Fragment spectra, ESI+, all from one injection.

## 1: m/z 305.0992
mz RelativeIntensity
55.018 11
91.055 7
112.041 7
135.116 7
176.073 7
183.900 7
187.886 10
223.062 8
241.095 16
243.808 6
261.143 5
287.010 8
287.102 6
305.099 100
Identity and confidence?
Fragments with one fitting formula: 55.018 C3H3O+.

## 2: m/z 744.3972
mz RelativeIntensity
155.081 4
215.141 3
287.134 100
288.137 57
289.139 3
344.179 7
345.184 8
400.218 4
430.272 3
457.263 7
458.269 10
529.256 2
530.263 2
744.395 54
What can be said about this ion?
C32H55N8O12+; most likely C32H54N8O12 as [M+H]+. No structure assigned. The selected precursor is its M+1 isotope peak. Estimated probability 0.85.

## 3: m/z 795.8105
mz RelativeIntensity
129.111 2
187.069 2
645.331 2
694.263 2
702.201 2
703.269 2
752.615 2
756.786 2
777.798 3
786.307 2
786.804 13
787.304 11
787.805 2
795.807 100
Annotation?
Neutral losses: H2O to 777.798.

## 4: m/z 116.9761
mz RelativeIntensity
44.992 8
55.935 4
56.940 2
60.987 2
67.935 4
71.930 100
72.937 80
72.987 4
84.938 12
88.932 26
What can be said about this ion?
Reads as inorganic or metal-containing ion. Estimated probability 0.80.

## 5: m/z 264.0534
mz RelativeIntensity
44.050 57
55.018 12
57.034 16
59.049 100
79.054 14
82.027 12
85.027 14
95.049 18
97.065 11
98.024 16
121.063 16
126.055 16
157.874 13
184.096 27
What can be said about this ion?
Neutral losses: SO3 to 184.096. Fragments with one fitting formula: 126.055 C6H8NO2+, 98.024 C4H4NO2+, 97.065 C6H9O+, 95.049 C6H7O+, 85.027 C4H5O2+, 79.054 C6H7+, 59.049 C3H7O+, 55.018 C3H3O+, 44.050 C2H6N+. Ranked ion formulas (unconfirmed): C9H14NO6S+ 0.45.

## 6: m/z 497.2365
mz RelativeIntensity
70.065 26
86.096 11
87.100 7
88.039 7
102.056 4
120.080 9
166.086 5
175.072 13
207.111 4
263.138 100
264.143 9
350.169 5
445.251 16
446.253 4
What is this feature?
Fragments with one fitting formula: 120.080 C8H10N+, 88.039 C3H6NO2+, 86.096 C5H12N+, 70.065 C4H8N+. Possible markers: 70.065 (proline immonium).

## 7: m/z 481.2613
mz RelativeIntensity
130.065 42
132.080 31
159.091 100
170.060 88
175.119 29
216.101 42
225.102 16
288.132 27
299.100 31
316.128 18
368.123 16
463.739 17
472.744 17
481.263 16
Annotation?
Fragments with one fitting formula: 159.091 C10H11N2+, 132.080 C9H10N+, 130.065 C9H8N+. Possible markers: 159.091 (tryptophan immonium), 130.065 (indole methylene).

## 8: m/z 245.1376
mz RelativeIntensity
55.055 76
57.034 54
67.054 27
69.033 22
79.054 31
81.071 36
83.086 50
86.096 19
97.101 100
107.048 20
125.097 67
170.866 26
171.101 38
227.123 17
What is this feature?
Fragments with one fitting formula: 97.101 C7H13+, 86.096 C5H12N+, 83.086 C6H11+, 79.054 C6H7+, 67.054 C5H7+, 55.055 C4H7+. Possible markers: 86.096 (leucine or isoleucine immonium).

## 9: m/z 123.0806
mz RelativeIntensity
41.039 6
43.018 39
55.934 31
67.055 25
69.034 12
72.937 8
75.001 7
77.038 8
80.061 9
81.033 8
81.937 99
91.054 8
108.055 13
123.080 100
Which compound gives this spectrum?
Ion formula probably C8H11O+. This spectrum alone may not be enough to confirm it.

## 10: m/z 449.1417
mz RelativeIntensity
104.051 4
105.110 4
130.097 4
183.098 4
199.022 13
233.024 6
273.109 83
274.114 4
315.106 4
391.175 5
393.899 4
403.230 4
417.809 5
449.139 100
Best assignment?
Ion formula probably C20H26NaO10+. Estimated probability 0.84.
Peak assignments: 449.139 = precursor; 273.109 = C14H18NaO4+; 199.022 = C8H7O6+; 183.098 = C8H16NaO3+

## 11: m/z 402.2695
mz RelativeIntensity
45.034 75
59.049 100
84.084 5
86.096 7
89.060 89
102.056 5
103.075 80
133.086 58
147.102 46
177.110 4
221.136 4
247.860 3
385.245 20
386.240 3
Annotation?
[M+NH4]+ of C17H36O9; best candidate, uncertain: COCCOCCOCCOCCOCCOCCOCCOCCO. Class: Organooxygen compounds. Estimated probability 0.68.
Possible structures for C17H36O9 [M+NH4]+ (probability): 68% COCCOCCOCCOCCOCCOCCOCCOCCO; 32% none of these
Peak assignments: 147.102 = C7H15O3+; 133.086 = C6H13O3+; 103.075 = C5H11O2+; 89.060 = C4H9O2+; 59.049 = C3H7O+; 45.034 = C2H5O+

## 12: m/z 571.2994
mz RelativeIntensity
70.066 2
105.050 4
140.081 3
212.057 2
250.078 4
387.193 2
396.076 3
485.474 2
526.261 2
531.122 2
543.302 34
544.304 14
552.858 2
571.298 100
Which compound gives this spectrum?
Neutral losses: CO to 543.302. Fragments with one fitting formula: 140.081 C6H10N3O+, 70.066 C4H8N+.

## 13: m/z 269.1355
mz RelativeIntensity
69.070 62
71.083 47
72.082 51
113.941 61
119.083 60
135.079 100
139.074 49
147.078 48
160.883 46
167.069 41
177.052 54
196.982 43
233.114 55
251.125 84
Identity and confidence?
Neutral losses: H2O to 251.125, 2 H2O to 233.114. Fragments with one fitting formula: 69.070 C5H9+.

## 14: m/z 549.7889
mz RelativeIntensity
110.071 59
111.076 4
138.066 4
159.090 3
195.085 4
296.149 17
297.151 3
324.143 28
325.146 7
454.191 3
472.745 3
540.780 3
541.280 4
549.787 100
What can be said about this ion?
Fragments with one fitting formula: 138.066 C6H8N3O+, 110.071 C5H8N3+. Possible markers: 110.071 (histidine immonium).

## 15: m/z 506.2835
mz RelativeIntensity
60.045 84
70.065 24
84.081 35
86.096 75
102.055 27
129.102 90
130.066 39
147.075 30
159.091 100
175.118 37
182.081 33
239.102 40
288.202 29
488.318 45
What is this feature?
Fragments with one fitting formula: 159.091 C10H11N2+, 129.102 C6H13N2O+, 102.055 C4H8NO2+, 86.096 C5H12N+, 84.081 C5H10N+, 70.065 C4H8N+, 60.045 C2H6NO+. Possible markers: 159.091 (tryptophan immonium), 86.096 (leucine or isoleucine immonium), 84.081 (lysine or pipecolate immonium).

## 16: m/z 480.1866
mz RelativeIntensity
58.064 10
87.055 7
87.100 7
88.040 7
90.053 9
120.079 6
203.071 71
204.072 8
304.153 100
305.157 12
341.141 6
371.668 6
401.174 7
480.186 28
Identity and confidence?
Neutral losses: C6H8O6 to 304.153. Fragments with one fitting formula: 87.055 C3H7N2O+, 58.064 C3H8N+.

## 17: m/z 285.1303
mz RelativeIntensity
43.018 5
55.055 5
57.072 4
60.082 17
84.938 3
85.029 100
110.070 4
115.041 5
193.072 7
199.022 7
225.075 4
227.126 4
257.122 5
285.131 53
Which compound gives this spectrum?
Fragments with one fitting formula: 85.029 C4H5O2+. Possible markers: 85.029 (the acylcarnitine marker).

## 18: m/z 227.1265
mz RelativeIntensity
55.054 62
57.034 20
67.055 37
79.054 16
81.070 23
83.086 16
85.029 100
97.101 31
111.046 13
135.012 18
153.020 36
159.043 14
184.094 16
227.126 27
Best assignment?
Ion formula probably C12H19O4+. This spectrum alone may not be enough to confirm it. Estimated probability 0.79.
Peak assignments: 227.126 = precursor; 97.101 = C7H13+; 85.029 = C4H5O2+; 83.086 = C6H11+; 81.070 = C6H9+; 79.054 = C6H7+; 57.034 = C3H5O+; 55.054 = C4H7+

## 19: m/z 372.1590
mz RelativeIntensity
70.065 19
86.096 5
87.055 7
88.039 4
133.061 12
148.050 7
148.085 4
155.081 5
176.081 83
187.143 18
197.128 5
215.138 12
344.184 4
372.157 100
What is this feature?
Likely Trazodone, O=c1n(CCCN2CCN(c3cccc(Cl)c3)CC2)nc2ccccn12 (C19H22ClN5O, [M+H]+). Class: Diazinanes. Estimated probability 0.90.
Possible structures for C19H22ClN5O [M+H]+ (probability): 90% Trazodone, O=c1n(CCCN2CCN(c3cccc(Cl)c3)CC2)nc2ccccn12; 3% O=c1n(CCCN2CCN(c3ccc(Cl)cc3)CC2)nc2ccccn12; 7% none of these
Peak assignments: 372.157 = precursor; 176.081 = C9H10N3O+ from *CCCn1nc2ccccn2c1=O; 148.050 = C7H6N3O+ from *Cn1nc2ccccn2c1=O; 87.055 = C3H7N2O+; 86.096 = C5H12N+; 70.065 = C4H8N+

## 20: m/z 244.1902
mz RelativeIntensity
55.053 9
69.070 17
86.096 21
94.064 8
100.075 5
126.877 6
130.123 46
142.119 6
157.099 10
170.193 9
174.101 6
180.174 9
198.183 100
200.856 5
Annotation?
Neutral losses: CH2O2 to 198.183. Fragments with one fitting formula: 130.123 C7H16NO+, 86.096 C5H12N+, 69.070 C5H9+, 55.053 C4H7+. Possible markers: 86.096 (leucine or isoleucine immonium).

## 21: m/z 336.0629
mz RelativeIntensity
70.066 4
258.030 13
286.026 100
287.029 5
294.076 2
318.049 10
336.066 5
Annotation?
Ranked ion formulas (unconfirmed): C16H15ClNO5+ 0.11.

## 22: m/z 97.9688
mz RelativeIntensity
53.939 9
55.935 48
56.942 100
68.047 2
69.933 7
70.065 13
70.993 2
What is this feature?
Reads as inorganic or metal-containing ion. Estimated probability 0.80.

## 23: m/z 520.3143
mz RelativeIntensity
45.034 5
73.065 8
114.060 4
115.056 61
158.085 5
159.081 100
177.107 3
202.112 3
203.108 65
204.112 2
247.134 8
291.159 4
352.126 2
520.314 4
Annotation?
Fragments with one fitting formula: 73.065 C4H9O+, 45.034 C2H5O+.

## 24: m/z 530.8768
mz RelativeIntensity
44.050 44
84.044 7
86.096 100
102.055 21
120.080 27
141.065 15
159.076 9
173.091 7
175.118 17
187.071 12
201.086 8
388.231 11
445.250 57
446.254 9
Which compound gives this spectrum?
Fragments with one fitting formula: 159.076 C6H11N2O3+, 141.065 C6H9N2O2+, 120.080 C8H10N+, 102.055 C4H8NO2+, 86.096 C5H12N+, 84.044 C4H6NO+, 44.050 C2H6N+. Possible markers: 120.080 (phenylalanine immonium), 86.096 (leucine or isoleucine immonium).

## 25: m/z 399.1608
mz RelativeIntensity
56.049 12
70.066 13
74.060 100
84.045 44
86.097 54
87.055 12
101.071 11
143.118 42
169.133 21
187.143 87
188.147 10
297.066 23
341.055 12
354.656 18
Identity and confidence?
Fragments with one fitting formula: 143.118 C7H15N2O+, 101.071 C4H9N2O+, 87.055 C3H7N2O+, 86.097 C5H12N+, 84.045 C4H6NO+, 74.060 C3H8NO+, 70.066 C4H8N+, 56.049 C3H6N+. Possible markers: 86.097 (leucine or isoleucine immonium), 84.045 (glutamate or glutamine fragment). Ranked ion formulas (unconfirmed): C14H27N2O11+ 0.35.

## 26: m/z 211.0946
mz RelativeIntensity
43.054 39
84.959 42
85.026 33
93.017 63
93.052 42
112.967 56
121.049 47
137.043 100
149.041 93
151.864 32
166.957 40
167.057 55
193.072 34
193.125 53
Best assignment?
Fragments with one fitting formula: 43.054 C3H7+.

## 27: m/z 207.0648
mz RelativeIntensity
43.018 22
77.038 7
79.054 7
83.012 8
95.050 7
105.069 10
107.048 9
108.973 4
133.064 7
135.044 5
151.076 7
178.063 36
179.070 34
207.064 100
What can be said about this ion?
Ion formula probably C11H11O4+. This spectrum alone may not be enough to confirm it. Estimated probability 0.71.
Peak assignments: 207.064 = precursor; 179.070 = C10H11O3+; 178.063 = C10H10O3+•; 135.044 = C8H7O2+; 133.064 = C9H9O+; 105.069 = C8H9+; 83.012 = C4H3O2+; 79.054 = C6H7+; 77.038 = C6H5+; 43.018 = C2H3O+

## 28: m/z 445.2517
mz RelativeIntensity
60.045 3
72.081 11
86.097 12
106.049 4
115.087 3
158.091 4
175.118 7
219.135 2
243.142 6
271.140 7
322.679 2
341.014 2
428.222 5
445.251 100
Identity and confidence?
Fragments with one fitting formula: 115.087 C5H11N2O+, 106.049 C3H8NO3+, 86.097 C5H12N+, 72.081 C4H10N+. Possible markers: 86.097 (leucine or isoleucine immonium).

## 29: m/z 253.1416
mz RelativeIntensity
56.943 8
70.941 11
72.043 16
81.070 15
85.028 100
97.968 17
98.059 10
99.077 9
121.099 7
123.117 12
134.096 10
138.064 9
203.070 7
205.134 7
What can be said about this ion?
Fragments with one fitting formula: 134.096 C9H12N+, 123.117 C9H15+, 85.028 C4H5O2+, 81.070 C6H9+, 72.043 C3H6NO+.

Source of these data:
Source: Homo sapiens
Instrument: 6545 Q-TOF LC/MS
Data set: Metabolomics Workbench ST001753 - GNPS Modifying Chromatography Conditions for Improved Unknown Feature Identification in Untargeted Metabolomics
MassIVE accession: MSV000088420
